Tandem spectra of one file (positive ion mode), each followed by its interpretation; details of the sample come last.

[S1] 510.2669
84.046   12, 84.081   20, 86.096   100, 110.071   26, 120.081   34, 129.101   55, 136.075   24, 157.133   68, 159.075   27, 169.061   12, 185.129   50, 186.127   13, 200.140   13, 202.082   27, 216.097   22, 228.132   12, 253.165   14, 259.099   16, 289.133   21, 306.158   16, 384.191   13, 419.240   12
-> Low-mass fragments fit 159.075 C6H11N2O3+, 157.133 C8H17N2O+, 120.081 C8H10N+, 86.096 C5H12N+, 84.081 C5H10N+. RT 3.4 min.

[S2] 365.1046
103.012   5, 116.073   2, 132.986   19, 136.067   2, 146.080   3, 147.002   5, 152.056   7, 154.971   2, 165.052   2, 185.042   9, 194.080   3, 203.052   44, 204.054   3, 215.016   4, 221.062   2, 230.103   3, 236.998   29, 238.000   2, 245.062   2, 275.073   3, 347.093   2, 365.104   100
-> C12H22NaO11+; most likely C12H22O11 as [M+Na]+. No structure assigned. RT 0.4 min.

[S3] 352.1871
72.082   17, 84.082   8, 86.098   6, 91.054   6 (C7H7+), 110.072   4, 112.086   5 (C5H10N3+), 120.081   67 (C8H10N+), 121.080   6, 129.104   12, 136.075   29 (C8H10NO+), 147.042   6, 159.114   25, 166.086   100 (C9H12NO2+ (loss of C8H14N2O3)), 167.090   11, 175.039   6 (C10H7O3+ (loss of C7H19N3O2)), 177.057   5, 187.107   12 (C8H15N2O3+ (loss of C9H11NO2)), 207.066   7, 207.111   20 (C11H15N2O2+ (loss of C6H11NO3)), 235.108   4 (C12H15N2O3+ (loss of C5H11NO2)), 253.118   35 (C12H17N2O4+ (loss of C5H9NO)), 254.119   4
-> Tentatively Val-Ser-Phe, CC(C)C(N)C(=O)NC(CO)C(=O)NC(Cc1ccccc1)C(=O)O or a related isomer (C17H25N3O5, [M+H]+). Class: Polypeptides. RT 3.3 min.
Ranked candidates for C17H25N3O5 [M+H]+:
- Val-Ser-Phe, CC(C)C(N)C(=O)NC(CO)C(=O)NC(Cc1ccccc1)C(=O)O: 0.59
- Ser-Val-Phe, CC(C)C(NC(=O)C(N)CO)C(=O)NC(Cc1ccccc1)C(=O)O: 0.03
- none of these: 0.38

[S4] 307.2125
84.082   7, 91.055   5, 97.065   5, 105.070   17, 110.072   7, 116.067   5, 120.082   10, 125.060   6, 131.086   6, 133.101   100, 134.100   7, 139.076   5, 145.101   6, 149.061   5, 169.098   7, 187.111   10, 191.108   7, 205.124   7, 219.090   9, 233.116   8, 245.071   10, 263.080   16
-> Low-mass fragments fit 145.101 C11H13+, 133.101 C10H13+, 105.070 C8H9+, 91.055 C7H7+. RT 3.3 min.

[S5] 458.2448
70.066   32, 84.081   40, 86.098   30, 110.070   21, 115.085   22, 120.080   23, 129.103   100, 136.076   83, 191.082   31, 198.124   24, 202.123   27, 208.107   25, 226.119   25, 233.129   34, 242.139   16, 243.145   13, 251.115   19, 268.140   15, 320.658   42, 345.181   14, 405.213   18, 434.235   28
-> Low-mass fragments fit 136.076 C8H10NO+, 120.080 C8H10N+, 110.070 C5H8N3+, 84.081 C5H10N+. RT 3.4 min.

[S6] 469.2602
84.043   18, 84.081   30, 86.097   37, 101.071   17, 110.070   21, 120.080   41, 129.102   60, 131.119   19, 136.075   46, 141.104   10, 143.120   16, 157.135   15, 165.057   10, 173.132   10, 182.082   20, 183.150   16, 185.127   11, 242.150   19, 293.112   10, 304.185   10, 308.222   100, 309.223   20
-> Low-mass fragments fit 173.132 C13H17+, 120.080 C8H10N+, 101.071 C4H9N2O+, 86.097 C5H12N+, 84.081 C5H10N+. RT 3.3 min.

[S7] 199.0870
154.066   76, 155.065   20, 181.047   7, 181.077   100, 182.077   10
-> Neutral losses: H2O to 181.077, CH3NO to 154.066. RT 3.1 min.

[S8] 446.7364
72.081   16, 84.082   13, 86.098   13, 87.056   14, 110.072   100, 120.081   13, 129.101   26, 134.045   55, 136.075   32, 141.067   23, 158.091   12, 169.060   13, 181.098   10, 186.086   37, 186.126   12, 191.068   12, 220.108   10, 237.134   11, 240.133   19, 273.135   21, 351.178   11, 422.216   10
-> Low-mass fragments fit 169.060 C7H9N2O3+, 120.081 C8H10N+, 87.056 C3H7N2O+, 72.081 C4H10N+. RT 3.2 min.

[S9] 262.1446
91.051   7, 93.070   17 (C7H9+ (loss of C8H11NO3)), 120.084   5, 124.112   100 (C8H14N+ (loss of C7H6O3)), 125.116   5, 145.029   4 (C9H5O2+ (loss of C6H15NO)), 177.058   10, 189.055   4, 262.143   59 (C15H20NO3+ (precursor))
-> Tentatively Cochlearine, CN1C2CCC1CC(OC(=O)c1cccc(O)c1)C2 or a related isomer (C15H19NO3, [M+H]+). RT 2.5 min.
Ranked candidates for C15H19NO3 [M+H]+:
- Cochlearine, CN1C2CCC1CC(OC(=O)c1cccc(O)c1)C2: 0.39
- O-(4-Hydroxybenzoyl)tropine, CN1C2CCC1CC(OC(=O)c1ccc(O)cc1)C2: 0.30
- none of these: 0.31

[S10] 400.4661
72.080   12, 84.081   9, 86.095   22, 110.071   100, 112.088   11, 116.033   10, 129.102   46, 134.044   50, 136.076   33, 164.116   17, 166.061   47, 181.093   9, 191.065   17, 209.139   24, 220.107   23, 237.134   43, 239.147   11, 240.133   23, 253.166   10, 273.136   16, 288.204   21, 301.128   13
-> Low-mass fragments fit 129.102 C6H13N2O+, 116.033 C4H6NO3+, 84.081 C5H10N+, 72.080 C4H10N+. RT 3.1 min.

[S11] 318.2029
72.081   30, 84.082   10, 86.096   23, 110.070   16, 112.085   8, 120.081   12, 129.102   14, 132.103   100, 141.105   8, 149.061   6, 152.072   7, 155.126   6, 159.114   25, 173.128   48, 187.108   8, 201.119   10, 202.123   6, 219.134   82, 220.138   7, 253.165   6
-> Low-mass fragments fit 129.102 C6H13N2O+, 120.081 C8H10N+, 86.096 C5H12N+, 72.081 C4H10N+. RT 3.1 min.

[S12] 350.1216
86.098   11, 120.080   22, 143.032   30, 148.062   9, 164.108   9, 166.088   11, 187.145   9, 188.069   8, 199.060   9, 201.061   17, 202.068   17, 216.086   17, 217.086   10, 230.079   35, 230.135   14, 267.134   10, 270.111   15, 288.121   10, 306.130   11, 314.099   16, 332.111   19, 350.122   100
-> Formula candidates: C15H21NNaO7+ 0.17. Neutral losses: H2O to 332.111, C6H10O5 to 188.069. Low-mass fragments fit 120.080 C8H10N+. RT 0.5 min.

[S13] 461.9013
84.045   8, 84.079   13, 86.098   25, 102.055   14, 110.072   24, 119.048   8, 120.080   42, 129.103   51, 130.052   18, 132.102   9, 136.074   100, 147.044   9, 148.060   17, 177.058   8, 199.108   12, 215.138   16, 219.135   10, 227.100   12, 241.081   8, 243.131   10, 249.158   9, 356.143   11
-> Low-mass fragments fit 132.102 C6H14NO2+, 120.080 C8H10N+, 102.055 C4H8NO2+. RT 3.2 min.

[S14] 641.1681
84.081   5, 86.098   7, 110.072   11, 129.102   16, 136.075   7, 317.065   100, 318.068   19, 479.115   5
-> Neutral losses: C12H20O10 to 317.065. Low-mass fragments fit 129.102 C6H13N2O+, 84.081 C5H10N+. RT 3.4 min.

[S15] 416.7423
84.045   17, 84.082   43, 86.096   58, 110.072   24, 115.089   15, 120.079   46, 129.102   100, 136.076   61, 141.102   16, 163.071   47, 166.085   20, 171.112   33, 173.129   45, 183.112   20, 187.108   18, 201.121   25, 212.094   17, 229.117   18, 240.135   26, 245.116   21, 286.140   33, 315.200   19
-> Low-mass fragments fit 136.076 C8H10NO+, 86.096 C5H12N+. RT 3.2 min.

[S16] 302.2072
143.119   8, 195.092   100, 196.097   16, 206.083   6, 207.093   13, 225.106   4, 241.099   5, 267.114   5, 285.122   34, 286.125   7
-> C14H28N3O4+; most likely C14H27N3O4 as [M+H]+. No structure assigned. Much of the strong signal is not assigned to this ion. RT 2.7 min.

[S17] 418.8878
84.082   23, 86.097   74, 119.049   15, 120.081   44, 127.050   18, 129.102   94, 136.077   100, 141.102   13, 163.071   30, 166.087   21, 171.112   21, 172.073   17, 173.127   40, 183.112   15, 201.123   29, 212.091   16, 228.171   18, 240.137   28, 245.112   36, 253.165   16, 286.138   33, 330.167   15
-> Low-mass fragments fit 141.102 C7H13N2O+, 129.102 C6H13N2O+, 127.050 C5H7N2O2+, 120.081 C8H10N+, 86.097 C5H12N+. RT 3.2 min.

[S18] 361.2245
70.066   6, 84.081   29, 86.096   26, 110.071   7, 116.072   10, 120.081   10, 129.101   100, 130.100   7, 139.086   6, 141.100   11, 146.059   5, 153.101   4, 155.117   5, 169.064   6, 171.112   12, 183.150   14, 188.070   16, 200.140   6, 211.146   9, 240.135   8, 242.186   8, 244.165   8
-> Low-mass fragments fit 139.086 C7H11N2O+, 120.081 C8H10N+, 110.071 C5H8N3+, 86.096 C5H12N+, 84.081 C5H10N+, 70.066 C4H8N+. RT 3.4 min.

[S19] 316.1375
86.097   8, 132.101   5 (C6H14NO2+ (loss of C6H9NaO5)), 137.060   100 (C8H9O2+ (loss of C4H14NNaO5)), 138.062   10, 143.033   8 (C6H7O4+ (loss of C6H16NNaO3)), 149.060   5 (C9H9O2+ (loss of C3H14NNaO5)), 154.970   16, 162.075   10 (C6H12NO4+ (loss of C6H11NaO3)), 187.143   7, 196.092   12, 201.064   8, 202.069   5 (C6H13NNaO5+ (loss of C6H10O2)), 296.073   13, 314.081   12, 316.139   25 (C12H23NNaO7+ (precursor))
-> C12H23NNaO7+; most likely C12H23NO7 as [M+Na]+. No structure assigned. This scan alone may not settle the call. RT 0.4 min.
Ranked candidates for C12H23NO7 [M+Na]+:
- CC(C)CC(NC(C=O)C(O)C(O)C(O)CO)C(=O)O: 0.12
- CCC(C)C(NC(C=O)C(O)C(O)C(O)CO)C(=O)O (in silico): 0.09
- CC(C)CC(NC1OC(CO)C(O)C(O)C1O)C(=O)O: 0.03
- none of these: 0.76

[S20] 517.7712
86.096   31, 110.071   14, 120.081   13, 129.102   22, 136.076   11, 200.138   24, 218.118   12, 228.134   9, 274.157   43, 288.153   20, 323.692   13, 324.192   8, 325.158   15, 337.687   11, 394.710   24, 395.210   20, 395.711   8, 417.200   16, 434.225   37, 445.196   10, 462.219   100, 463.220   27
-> Low-mass fragments fit 136.076 C8H10NO+, 120.081 C8H10N+, 110.071 C5H8N3+, 86.096 C5H12N+. RT 3.4 min.

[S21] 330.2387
72.081   64 (C4H10N+), 86.097   10 (C5H12N+), 110.072   6, 120.079   7, 129.100   7, 132.102   8 (C6H14NO2+ (loss of C10H18N2O2)), 171.149   100 (C9H19N2O+ (loss of C7H13NO3)), 172.152   13, 173.123   5, 199.145   14, 231.171   22 (C14H21N3+•), 239.082   14, 267.074   5
-> C16H32N3O4+; most likely C16H31N3O4 as [M+H]+. No structure assigned. RT 3.3 min.
Ranked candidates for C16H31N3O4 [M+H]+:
- Val-Val-Leu, CC(C)CC(NC(=O)C(NC(=O)C(N)C(C)C)C(C)C)C(=O)O: 0.29
- Val-Val-Ile, CCC(C)C(NC(=O)C(NC(=O)C(N)C(C)C)C(C)C)C(=O)O: 0.18
- none of these: 0.53

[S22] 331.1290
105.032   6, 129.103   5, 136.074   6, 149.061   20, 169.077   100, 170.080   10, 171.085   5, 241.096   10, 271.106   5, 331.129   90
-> Neutral losses: C6H10O5 to 169.077. Low-mass fragments fit 129.103 C6H13N2O+. RT 2.2 min.

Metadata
Source given for the study: food metagenome
MS platform: maXis
Run details: setting: solid material, frozen; food category: food_source_plant; extract: ethanol-water (19:1); method: C18 reverse phase UHPLC, ESI positive, Bruker maXis impact HD; material: Hot_pepper_sauce
Dataset: GFOP - Food - Beverage - Data set 1
Tags: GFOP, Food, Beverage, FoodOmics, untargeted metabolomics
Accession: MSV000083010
